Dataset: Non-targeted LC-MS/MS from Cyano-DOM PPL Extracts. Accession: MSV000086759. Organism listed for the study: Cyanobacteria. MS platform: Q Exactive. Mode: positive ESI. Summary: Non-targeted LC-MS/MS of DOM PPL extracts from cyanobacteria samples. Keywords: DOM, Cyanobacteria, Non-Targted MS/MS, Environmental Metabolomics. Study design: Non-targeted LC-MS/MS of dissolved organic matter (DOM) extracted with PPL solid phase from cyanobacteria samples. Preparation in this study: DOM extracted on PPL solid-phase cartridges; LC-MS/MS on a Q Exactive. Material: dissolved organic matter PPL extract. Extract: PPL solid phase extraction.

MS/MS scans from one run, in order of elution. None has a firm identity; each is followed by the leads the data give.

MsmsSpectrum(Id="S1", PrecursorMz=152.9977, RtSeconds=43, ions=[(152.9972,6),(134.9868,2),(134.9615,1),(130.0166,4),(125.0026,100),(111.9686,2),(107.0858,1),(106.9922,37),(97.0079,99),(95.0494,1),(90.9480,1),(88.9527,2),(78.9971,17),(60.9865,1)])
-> Reads as metal adduct ion.

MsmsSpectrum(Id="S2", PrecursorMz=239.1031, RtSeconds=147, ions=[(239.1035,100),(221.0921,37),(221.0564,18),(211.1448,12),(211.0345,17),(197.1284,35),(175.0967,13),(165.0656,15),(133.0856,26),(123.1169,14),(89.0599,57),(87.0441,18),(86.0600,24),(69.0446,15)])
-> Precursor loses H2O to 221.0921. Assigned ions: 221.0921 C11H13N2O3+, 89.0599 C4H9O2+, 86.0600 C4H8NO+. Tentative composition C11H15N2O4+.

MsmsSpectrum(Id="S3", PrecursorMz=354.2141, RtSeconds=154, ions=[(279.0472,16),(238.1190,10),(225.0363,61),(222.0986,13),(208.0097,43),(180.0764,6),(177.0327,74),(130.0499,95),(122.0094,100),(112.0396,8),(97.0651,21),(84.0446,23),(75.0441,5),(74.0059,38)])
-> Small ions: 130.0499 C5H8NO3+, 112.0396 C5H6NO2+, 97.0651 C6H9O+, 84.0446 C4H6NO+, 75.0441 C3H7O2+. Possible markers: 84.0446 (glutamate or glutamine fragment).

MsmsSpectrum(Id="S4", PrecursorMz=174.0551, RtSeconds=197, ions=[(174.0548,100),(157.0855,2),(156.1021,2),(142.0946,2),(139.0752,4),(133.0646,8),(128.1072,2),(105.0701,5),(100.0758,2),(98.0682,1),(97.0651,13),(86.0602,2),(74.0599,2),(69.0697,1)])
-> Tentative composition C10H8NO2+. This spectrum alone may not be enough to confirm it.

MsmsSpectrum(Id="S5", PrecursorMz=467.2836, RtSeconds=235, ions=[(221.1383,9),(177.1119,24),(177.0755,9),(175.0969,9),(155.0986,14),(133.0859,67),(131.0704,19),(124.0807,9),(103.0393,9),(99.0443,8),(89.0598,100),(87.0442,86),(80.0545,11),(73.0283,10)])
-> Small ions: 103.0393 C4H7O3+, 99.0443 C5H7O2+, 89.0598 C4H9O2+, 87.0442 C4H7O2+, 73.0283 C3H5O2+. Possible markers: 89.0598 (polyethylene glycol unit). Candidate ion formulas, none certain: C22H43O10+ (81% of fragment height).

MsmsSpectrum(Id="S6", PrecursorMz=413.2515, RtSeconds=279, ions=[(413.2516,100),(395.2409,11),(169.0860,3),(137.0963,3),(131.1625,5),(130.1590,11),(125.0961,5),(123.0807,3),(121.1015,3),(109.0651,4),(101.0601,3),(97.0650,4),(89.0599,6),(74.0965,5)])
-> Precursor loses H2O to 395.2409. Small ions: 130.1590 C8H20N+, 123.0807 C8H11O+, 121.1015 C9H13+, 109.0651 C7H9O+, 101.0601 C5H9O2+, 97.0650 C6H9O+, 89.0599 C4H9O2+, 74.0965 C4H12N+. Possible markers: 89.0599 (polyethylene glycol unit).
